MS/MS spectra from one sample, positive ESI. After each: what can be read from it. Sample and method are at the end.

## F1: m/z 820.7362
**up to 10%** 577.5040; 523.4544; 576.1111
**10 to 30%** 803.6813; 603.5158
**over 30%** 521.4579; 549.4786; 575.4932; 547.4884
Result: The ion is C51H98NO6+. RT 27.1 min.

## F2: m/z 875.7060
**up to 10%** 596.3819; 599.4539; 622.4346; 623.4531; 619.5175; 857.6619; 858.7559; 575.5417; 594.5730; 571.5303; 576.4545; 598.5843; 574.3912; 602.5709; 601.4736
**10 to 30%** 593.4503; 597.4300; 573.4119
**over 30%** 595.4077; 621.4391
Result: The ion is C55H96NaO6+. This scan alone may not settle the call. Some main peaks are unassigned, so the spectrum may be mixed. RT 26.7 min.

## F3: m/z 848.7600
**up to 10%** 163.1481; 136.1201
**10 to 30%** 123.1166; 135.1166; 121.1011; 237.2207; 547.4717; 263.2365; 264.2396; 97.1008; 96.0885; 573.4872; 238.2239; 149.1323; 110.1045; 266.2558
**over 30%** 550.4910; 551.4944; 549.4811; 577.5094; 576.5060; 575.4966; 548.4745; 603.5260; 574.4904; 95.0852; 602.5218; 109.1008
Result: Ion formula probably C53H100NO6+. The selected precursor is its M+2 isotope peak. RT 27.1 min.

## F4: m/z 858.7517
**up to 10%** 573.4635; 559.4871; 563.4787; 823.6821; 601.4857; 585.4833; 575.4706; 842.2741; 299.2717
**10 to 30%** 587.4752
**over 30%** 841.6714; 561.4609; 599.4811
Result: Ion formula probably C54H100NO6+. This scan alone may not settle the call. Some main peaks are unassigned, so the spectrum may be mixed. RT 27.0 min.

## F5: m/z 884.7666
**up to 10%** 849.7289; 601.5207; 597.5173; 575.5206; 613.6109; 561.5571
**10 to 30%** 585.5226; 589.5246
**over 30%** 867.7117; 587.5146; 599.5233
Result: Peaks explained: 849.7289 C56H97O5+, 599.5233 C36H71O6+, 585.5226 C39H69O3+. Ion formula probably C56H102NO6+. RT 27.0 min.

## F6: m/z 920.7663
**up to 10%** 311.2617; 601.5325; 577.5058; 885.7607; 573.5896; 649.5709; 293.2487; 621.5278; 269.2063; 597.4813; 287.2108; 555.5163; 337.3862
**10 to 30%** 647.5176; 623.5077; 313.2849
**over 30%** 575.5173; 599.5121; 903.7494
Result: Main product ions: 601.5325 C43H69O+, 575.5173 C41H67O+. Ion formula probably C59H102NO6+. Estimated probability 0.82. RT 27.0 min.

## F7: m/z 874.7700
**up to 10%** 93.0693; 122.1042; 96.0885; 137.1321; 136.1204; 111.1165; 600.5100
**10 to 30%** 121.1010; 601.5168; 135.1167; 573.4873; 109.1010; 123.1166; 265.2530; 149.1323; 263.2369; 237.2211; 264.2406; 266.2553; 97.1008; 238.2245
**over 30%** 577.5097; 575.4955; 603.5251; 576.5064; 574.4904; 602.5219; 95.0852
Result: Ion formula probably C55H102NO6+. The selected precursor is its M+2 isotope peak. RT 27.1 min.

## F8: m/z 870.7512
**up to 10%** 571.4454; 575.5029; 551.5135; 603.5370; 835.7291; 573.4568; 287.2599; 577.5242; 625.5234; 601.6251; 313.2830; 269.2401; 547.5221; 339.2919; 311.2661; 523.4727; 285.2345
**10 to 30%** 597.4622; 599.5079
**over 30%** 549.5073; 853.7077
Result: Fragments: 601.6251 C42H81O+, 575.5029 C37H67O4+. The ion is C55H100NO6+. RT 27.1 min.

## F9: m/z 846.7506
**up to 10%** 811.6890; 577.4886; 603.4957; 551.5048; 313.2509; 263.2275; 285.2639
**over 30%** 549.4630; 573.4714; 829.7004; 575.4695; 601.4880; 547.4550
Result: The ion is C53H100NO6+. Some main peaks are unassigned, so the spectrum may be mixed. RT 27.2 min.

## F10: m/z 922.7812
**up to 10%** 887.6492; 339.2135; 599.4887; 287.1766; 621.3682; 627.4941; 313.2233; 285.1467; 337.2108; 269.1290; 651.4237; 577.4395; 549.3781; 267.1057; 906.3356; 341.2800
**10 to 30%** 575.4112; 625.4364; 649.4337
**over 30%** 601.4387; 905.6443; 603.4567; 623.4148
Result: Ion formula probably C59H104NO6+. RT 27.2 min.

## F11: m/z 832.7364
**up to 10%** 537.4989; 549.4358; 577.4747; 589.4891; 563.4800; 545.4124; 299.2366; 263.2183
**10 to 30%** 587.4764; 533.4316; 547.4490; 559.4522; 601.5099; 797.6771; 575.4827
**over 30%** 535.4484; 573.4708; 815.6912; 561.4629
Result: Ion formula probably C52H98NO6+. This scan alone may not settle the call. Some main peaks are unassigned, so the spectrum may be mixed. RT 26.9 min.

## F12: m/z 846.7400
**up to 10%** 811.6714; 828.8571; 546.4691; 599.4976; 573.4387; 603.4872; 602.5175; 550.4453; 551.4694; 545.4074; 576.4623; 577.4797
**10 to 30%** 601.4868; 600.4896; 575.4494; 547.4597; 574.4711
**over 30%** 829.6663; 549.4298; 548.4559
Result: Ion formula probably C53H98NO6+. The selected precursor is its M+2 isotope peak. RT 26.7 min.

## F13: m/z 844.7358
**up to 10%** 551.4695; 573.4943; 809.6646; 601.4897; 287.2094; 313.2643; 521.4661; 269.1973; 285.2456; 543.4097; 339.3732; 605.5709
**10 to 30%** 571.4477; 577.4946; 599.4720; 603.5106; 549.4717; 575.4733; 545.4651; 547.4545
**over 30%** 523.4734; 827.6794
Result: Ion formula probably C53H98NO6+. Some main peaks are unassigned, so the spectrum may be mixed. RT 27.0 min.

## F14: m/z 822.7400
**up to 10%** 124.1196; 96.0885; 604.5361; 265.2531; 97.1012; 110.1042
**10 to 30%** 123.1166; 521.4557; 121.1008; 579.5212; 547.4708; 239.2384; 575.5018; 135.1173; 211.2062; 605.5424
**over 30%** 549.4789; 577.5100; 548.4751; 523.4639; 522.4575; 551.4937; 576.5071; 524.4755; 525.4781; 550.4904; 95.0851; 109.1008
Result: Ion formula probably C51H98NO6+. The selected precursor is its M+2 isotope peak. RT 27.1 min.

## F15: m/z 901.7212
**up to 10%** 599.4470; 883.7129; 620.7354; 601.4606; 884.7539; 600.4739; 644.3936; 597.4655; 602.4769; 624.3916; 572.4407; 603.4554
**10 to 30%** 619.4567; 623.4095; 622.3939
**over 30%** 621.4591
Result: The ion is C57H98NaO6+. This scan alone may not settle the call. Some main peaks are unassigned, so the spectrum may be mixed. RT 26.8 min.

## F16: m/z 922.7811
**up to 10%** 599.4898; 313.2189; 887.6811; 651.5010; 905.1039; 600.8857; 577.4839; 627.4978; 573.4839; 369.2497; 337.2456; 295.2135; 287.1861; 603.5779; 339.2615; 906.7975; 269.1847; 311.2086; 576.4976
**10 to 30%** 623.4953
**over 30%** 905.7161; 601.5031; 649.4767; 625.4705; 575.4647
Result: Ion formula probably C59H104NO6+. Some main peaks are unassigned, so the spectrum may be mixed. RT 27.0 min.

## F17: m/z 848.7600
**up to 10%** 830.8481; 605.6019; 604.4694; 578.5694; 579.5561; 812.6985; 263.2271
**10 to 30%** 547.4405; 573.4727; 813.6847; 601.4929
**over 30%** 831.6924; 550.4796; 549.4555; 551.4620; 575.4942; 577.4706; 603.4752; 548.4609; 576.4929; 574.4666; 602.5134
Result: Ion formula probably C53H100NO6+. The selected precursor is its M+2 isotope peak. RT 27.1 min.

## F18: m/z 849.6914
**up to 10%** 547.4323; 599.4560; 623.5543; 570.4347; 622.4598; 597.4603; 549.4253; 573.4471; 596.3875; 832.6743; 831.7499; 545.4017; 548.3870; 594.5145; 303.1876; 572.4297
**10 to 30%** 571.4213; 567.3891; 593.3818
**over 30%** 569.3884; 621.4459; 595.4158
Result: The ion is C53H94NaO6+. This scan alone may not settle the call. RT 26.7 min.

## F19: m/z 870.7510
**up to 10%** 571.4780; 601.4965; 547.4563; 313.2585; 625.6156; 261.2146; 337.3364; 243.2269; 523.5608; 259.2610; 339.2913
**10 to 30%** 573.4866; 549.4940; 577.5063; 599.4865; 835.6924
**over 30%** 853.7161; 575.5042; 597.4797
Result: The ion is C55H100NO6+. RT 26.9 min.

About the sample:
Sample origin: Homo sapiens
Mass spectrometer: LTQ Velos ETD
Material: blood plasma
Method: LC-MS/MS lipidomics positive mode
Clinical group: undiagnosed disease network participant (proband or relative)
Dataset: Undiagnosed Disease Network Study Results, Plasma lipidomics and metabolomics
